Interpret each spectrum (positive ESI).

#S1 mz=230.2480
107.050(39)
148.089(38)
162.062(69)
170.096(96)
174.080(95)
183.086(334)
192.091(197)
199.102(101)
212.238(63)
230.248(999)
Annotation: Tentative composition C14H32NO+. RT = 4.4 min

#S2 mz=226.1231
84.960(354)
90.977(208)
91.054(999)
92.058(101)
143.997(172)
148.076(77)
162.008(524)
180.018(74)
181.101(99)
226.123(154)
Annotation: Tentative composition C15H16NO+. Some main peaks are unassigned, so the spectrum may be mixed. RT = 4.4 min

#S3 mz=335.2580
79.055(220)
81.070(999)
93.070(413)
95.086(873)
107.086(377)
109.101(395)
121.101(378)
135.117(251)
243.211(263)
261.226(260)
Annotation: Candidate ion formulas, none certain: C21H35O3+ 0.61. If C21H35O3+: fragment formulas: 243.211 C18H27+, 135.117 C10H15+, 121.101 C9H13+, 109.101 C8H13+, 107.086 C8H11+, 95.086 C7H11+, 93.070 C7H9+, 81.070 C6H9+, 79.055 C6H7+. RT = 4.5 min

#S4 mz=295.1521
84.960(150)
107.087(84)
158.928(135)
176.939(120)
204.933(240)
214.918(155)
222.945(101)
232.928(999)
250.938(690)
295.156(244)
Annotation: Ion C14H24NaO5+, likely [M+Na]+ of C14H24O5; structure open. Some main peaks are unassigned, so the spectrum may be mixed. RT = 4.5 min

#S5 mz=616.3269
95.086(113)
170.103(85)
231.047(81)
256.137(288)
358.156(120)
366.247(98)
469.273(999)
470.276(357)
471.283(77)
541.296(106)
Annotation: Neutral losses: C2H5NO2 to 541.296. Small ions: 95.086 C7H11+. RT = 4.5 min

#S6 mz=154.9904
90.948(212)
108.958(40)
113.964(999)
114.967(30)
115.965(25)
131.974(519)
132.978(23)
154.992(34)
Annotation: Likely inorganic or metal-containing ion. Estimated probability 0.80. RT = 4.5 min

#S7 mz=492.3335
81.071(106) "C6H9+"
121.065(973) "C8H9O+"
198.152(110)
230.158(105)
318.207(252) "C19H28NO3+"
336.218(218) "C19H30NO4+"
414.309(138)
442.301(96)
474.322(999) "C28H44NO5+ (H2O lost)"
475.327(407)
Annotation: Tentative composition C28H46NO6+. A better scan would help confirm this. Estimated probability 0.80. RT = 4.5 min

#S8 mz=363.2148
81.070(76) "C6H9+"
95.086(45) "C7H11+"
105.070(41) "C8H9+"
107.086(50) "C8H11+"
109.101(61) "C8H13+"
159.119(44)
173.118(99) "C9H17O3+"
195.138(52) "C12H19O2+"
275.200(252) "C18H27O2+ (CH5NaO3 lost)"
363.214(999) "C19H32NaO5+ precursor"
Annotation: Ion C19H32NaO5+, likely [M+Na]+ of C19H32O5; structure open. A better scan would help confirm this. Estimated probability 0.77. RT = 4.5 min

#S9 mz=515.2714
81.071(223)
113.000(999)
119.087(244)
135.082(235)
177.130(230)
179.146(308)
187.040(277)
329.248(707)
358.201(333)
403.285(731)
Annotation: Small ions: 81.071 C6H9+. RT = 4.5 min

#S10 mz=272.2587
86.060(84) "C4H8NO+"
88.076(58) "C4H10NO+"
88.112(64) "C5H14N+"
100.076(159) "C5H10NO+"
170.118(80)
240.196(134)
254.248(999) "C16H32NO+ (H2O lost)"
255.251(225)
256.264(55)
272.258(361) "C16H34NO2+ precursor"
Annotation: Ion C16H34NO2+, likely [M+H]+ of C16H33NO2; structure open. Estimated probability 0.77. RT = 4.5 min.
Ranked candidates for C16H33NO2 [M+H]+: 0.11 CCCCCCCCCCCCN1CCOC(O)C1 (in silico); 0.89 other

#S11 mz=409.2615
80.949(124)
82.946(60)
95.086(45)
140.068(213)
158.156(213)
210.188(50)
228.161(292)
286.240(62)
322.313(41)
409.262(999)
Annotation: Tentative composition C23H37O6+. A better scan would help confirm this. RT = 4.5 min

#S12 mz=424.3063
90.977(35)
168.102(72) "C9H14NO2+"
180.138(529) "C11H18NO+"
181.142(66)
220.935(31)
236.165(30)
240.197(26)
268.191(883) "C15H26NO3+"
269.194(173)
424.306(999) "C24H42NO5+ precursor"
Annotation: Tentative composition C24H42NO5+. Estimated probability 0.64. RT = 4.5 min

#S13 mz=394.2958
84.081(29)
93.070(16)
111.068(21)
152.143(52) "C10H18N+"
180.138(798) "C11H18NO+"
181.142(117)
268.190(151) "C15H26NO3+"
269.193(34)
394.296(999) "C23H40NO4+ precursor"
Annotation: Tentative composition C23H40NO4+. A better scan would help confirm this. Estimated probability 0.80. RT = 4.6 min

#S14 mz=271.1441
100.076(104) "C5H10NO+"
196.097(99)
211.099(172) "C14H13NO+•"
226.123(589) "C15H16NO+ (CH3NO lost)"
227.127(127)
228.126(372) "C14H16N2O+•"
243.149(388) "C15H19N2O+ (CO lost)"
254.248(914)
256.125(128)
271.143(999) "C16H19N2O2+ precursor"
Annotation: Ion C16H19N2O2+, likely [M+H]+ of C16H18N2O2; structure open. Estimated probability 0.84. RT = 4.6 min

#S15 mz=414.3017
81.071(97) "C6H9+"
95.049(138) "C6H7O+"
105.070(511) "C8H9+"
120.081(108) "C8H10N+"
122.098(152)
184.206(263) "C12H26N+"
326.212(223) "C21H28NO2+ (C5H12O lost)"
396.290(221) "C26H38NO2+ (H2O lost)"
397.293(106)
414.302(999) "C26H40NO3+ precursor"
Annotation: Tentative composition C26H40NO3+. Estimated probability 0.84. RT = 4.6 min

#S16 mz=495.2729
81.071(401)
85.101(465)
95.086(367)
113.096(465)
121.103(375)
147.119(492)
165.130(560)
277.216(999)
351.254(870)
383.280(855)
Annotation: Small ions: 95.086 C7H11+, 85.101 C6H13+, 81.071 C6H9+. RT = 4.6 min

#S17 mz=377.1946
81.071(22) "C6H9+"
105.071(105) "C8H9+"
109.102(20) "C8H13+"
177.057(64)
219.103(79) "C13H15O3+"
262.256(19)
291.156(158) "C15H24NaO4+ (C4H6O2 lost)"
292.165(32)
323.187(21) "C18H27O5+ (CH3NaO lost)"
377.193(999) "C19H30NaO6+ precursor"
Annotation: Tentative composition C19H30NaO6+. A better scan would help confirm this. Estimated probability 0.81. RT = 4.6 min

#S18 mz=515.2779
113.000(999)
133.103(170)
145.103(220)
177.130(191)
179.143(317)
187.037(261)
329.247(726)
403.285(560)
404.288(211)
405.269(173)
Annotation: Not annotated. RT = 4.6 min

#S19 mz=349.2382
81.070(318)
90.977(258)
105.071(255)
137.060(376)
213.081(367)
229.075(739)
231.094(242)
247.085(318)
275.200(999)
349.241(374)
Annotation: The ion is C21H33O4+. A better scan would help confirm this. RT = 4.6 min

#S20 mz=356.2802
79.054(635) "C6H7+"
81.070(878) "C6H9+"
90.977(739)
93.070(708) "C7H9+"
97.101(547) "C7H13+"
107.086(636) "C8H11+"
109.101(999) "C8H13+"
125.096(754) "C8H13O+"
137.096(855) "C9H13O+"
291.200(702)
Annotation: Tentative composition C20H38NO4+. Estimated probability 0.87. RT = 4.7 min

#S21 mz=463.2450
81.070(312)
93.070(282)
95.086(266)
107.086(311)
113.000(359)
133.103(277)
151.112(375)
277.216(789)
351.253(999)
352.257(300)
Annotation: Small ions: 107.086 C8H11+, 95.086 C7H11+, 93.070 C7H9+, 81.070 C6H9+. RT = 4.7 min

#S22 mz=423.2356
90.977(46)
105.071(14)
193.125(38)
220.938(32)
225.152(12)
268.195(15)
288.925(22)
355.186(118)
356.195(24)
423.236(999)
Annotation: Small ions: 105.071 C8H9+. RT = 4.7 min

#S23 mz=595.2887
79.054(92) "C6H7+"
81.070(230) "C6H9+"
93.070(132) "C7H9+"
95.086(222) "C7H11+"
107.086(86) "C8H11+"
109.101(105) "C8H13+"
121.101(97) "C9H13+"
135.117(65) "C10H15+"
335.258(999) "C21H35O3+"
336.261(273)
Annotation: Likely the lipid LPI 18:3 (C27H47O12P, [M+H]+). Estimated probability 0.72. RT = 4.7 min

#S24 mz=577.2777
81.071(287) "C6H9+"
93.071(324) "C7H9+"
95.087(294) "C7H11+"
98.984(498) "H4O4P+"
107.086(248) "C8H11+"
135.119(266)
155.010(999) "C3H8O5P+"
261.220(454) "C18H29O+"
305.216(307)
335.258(597) "C21H35O3+"
Annotation: Tentative composition C27H46O11P+. Estimated probability 0.78. RT = 4.7 min

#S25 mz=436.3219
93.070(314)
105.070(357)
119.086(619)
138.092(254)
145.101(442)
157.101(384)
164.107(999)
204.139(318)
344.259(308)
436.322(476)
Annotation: Candidate ion formulas, none certain: C29H42NO2+ 0.90. If C29H42NO2+: peaks explained: 344.259 C22H34NO2+, 204.139 C13H18NO+, 164.107 C10H14NO+, 157.101 C12H13+, 145.101 C11H13+, 138.092 C8H12NO+, 119.086 C9H11+, 105.070 C8H9+, 93.070 C7H9+. RT = 4.7 min

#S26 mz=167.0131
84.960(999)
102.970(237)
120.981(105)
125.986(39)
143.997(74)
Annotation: Likely inorganic or metal-containing ion. Estimated probability 0.80. RT = 4.7 min

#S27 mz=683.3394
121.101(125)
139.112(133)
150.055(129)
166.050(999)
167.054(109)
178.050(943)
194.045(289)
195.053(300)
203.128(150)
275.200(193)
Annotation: Small ions: 121.101 C9H13+. RT = 4.7 min

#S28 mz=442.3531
88.112(52) "C5H14N+"
105.070(68) "C8H9+"
198.185(511) "C12H24NO+"
199.189(91)
254.211(196) "C15H28NO2+"
268.227(77) "C16H30NO2+"
286.237(999) "C16H32NO3+"
287.241(207)
424.342(86) "C25H46NO4+ (H2O lost)"
442.353(262) "C25H48NO5+ precursor"
Annotation: Tentative composition C25H48NO5+. Estimated probability 0.69. RT = 4.7 min

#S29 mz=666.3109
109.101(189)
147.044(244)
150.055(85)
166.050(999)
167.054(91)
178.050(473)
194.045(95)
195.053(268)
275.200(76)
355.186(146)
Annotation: Small ions: 109.101 C8H13+. RT = 4.7 min

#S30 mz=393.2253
149.024(314) "C8H5O3+"
150.029(175)
156.104(188)
157.088(87)
229.077(83)
347.219(789) "C19H32NaO4+ (CH2O2 lost)"
348.226(191)
349.174(195)
377.236(233)
393.223(999) "C20H34NaO6+ precursor"
Annotation: Tentative composition C20H34NaO6+. Estimated probability 0.50. RT = 4.7 min.
Ranked candidates for C20H34O6 [M+Na]+: 0.22 TXB2, CCCCCC(O)C=CC1OC(O)CC(O)C1CC=CCCCC(=O)O; 0.78 other

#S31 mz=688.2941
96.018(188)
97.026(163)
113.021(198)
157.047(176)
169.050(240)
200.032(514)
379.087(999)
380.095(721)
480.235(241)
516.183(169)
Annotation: Candidate ion formulas, none certain: C33H47NNaO13+ 0.09. RT = 4.8 min

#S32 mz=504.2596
79.054(296) "C6H7+"
81.070(448) "C6H9+"
93.070(329) "C7H9+"
95.086(373) "C7H11+"
109.101(284) "C8H13+"
121.101(245) "C9H13+"
166.050(999) "C8H8NO3+"
178.050(441) "C9H8NO3+"
195.053(282) "C9H9NO4+•"
333.242(806) "C21H33O3+"
Annotation: Tentative composition C27H38NO8+. Estimated probability 0.58. RT = 4.8 min

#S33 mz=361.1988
81.071(8) "C6H9+"
90.978(7)
97.102(8) "C7H13+"
125.098(10)
137.057(15) "C6H10NaO2+"
189.112(11) "C9H17O4+"
209.116(12) "C10H18NaO3+"
235.130(17) "C12H20NaO3+"
249.149(7) "C15H21O3+"
361.199(999) "C19H30NaO5+ precursor"
Annotation: Tentative composition C19H30NaO5+. Estimated probability 0.75. RT = 4.8 min.
Ranked candidates for C19H30O5 [M+Na]+: 0.22 idebenone, COC1=C(OC)C(=O)C(CCCCCCCCCCO)=C(C)C1=O; 0.07 Dodecyl gallate, CCCCCCCCCCCCOC(=O)c1cc(O)c(O)c(O)c1; 0.71 other

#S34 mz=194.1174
81.070(34) "C6H9+"
95.049(34) "C6H7O+ (C5H9NO lost)"
113.964(187)
131.974(97)
135.044(517) "C8H7O2+ (C3H9N lost)"
136.048(56)
150.055(66) "C8H8NO2+ (C3H8 lost)"
166.050(33)
178.050(85)
194.118(999) "C11H16NO2+ precursor"
Annotation: Ion C11H16NO2+, likely [M+H]+ of C11H15NO2; structure open. Estimated probability 0.73. RT = 4.8 min

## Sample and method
Species: Zea mays
Instrument: Q-Exactive
Preparation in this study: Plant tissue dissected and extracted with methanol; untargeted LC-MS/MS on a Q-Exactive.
Material: corn plant tissue
Treatment: untreated control
Extract: methanol
Data set: Corn-Bacillus Interaction V
